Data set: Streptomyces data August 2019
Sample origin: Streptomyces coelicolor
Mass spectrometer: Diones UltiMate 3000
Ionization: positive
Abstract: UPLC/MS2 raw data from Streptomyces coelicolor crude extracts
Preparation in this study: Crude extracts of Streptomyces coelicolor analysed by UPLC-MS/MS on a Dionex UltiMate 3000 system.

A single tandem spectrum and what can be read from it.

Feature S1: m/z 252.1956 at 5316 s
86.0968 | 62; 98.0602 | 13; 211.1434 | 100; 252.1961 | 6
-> The ion is C15H26NO2+. Much of the strong signal is not assigned to this ion.
